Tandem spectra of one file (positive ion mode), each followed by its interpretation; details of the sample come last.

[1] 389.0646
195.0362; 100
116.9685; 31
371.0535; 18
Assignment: Possibly a dimer of the ion at 195.0362. Losses from the precursor: H2O to 371.0535. RT = 1.0 min

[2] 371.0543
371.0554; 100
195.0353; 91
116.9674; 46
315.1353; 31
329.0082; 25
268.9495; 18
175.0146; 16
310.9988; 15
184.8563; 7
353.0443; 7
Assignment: Reads as metal adduct ion. RT = 1.0 min

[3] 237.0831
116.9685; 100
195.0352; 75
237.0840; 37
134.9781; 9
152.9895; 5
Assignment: Reads as calcium adduct ion (CaC8H21O3S+). RT = 1.1 min

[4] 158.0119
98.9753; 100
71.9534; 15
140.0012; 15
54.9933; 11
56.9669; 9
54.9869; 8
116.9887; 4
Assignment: Reads as inorganic or metal-containing ion. RT = 1.2 min

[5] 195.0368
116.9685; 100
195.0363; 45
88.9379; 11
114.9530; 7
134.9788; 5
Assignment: Reads as inorganic or metal-containing ion. RT = 1.2 min

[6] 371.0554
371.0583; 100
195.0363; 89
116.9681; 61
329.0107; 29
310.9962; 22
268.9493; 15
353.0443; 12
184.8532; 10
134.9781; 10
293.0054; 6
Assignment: Reads as metal adduct ion. RT = 2.7 min

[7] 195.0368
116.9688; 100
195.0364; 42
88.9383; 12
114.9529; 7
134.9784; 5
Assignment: Reads as inorganic or metal-containing ion. RT = 3.0 min

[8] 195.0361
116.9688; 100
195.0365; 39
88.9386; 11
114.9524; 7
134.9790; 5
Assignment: Reads as inorganic or metal-containing ion. RT = 3.1 min

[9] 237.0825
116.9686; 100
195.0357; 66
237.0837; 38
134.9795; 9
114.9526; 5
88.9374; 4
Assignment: Reads as calcium adduct ion (CaC8H21O3S+). RT = 3.2 min

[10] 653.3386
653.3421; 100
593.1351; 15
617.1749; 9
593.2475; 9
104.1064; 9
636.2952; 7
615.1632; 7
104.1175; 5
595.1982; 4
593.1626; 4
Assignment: Low-mass fragments fit 104.1175 C4H14N3+, 104.1064 C5H14NO+. Possible markers: 104.1064 (choline). RT = 3.4 min

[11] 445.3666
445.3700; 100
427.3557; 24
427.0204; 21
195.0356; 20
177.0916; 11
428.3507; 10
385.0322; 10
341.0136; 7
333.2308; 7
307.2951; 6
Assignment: Tentative composition C29H49O3+. A better scan would help confirm this. RT = 3.5 min

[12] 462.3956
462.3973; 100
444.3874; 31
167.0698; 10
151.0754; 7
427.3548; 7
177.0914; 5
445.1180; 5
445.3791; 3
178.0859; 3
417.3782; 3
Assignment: Tentative composition C29H52NO3+. A better scan would help confirm this. RT = 3.6 min

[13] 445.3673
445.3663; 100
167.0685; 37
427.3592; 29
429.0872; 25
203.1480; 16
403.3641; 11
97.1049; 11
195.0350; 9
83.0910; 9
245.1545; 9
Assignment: Tentative composition C29H49O3+. RT = 3.8 min

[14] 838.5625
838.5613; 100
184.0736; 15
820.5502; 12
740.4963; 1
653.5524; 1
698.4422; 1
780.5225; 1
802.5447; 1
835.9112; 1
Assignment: Likely formula C46H80NO10P ([M+H]+, ion C46H81NO10P+). Likely class: Glycerophospholipids. RT = 3.8 min

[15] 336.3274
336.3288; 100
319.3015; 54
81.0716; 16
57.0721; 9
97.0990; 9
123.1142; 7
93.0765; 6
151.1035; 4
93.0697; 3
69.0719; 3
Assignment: Tentative composition C22H42NO+. A better scan would help confirm this. RT = 4.1 min

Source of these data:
Organism listed for the study: Homo sapiens/Rattus norvegicus
Method: QTOF positive mode
Dataset: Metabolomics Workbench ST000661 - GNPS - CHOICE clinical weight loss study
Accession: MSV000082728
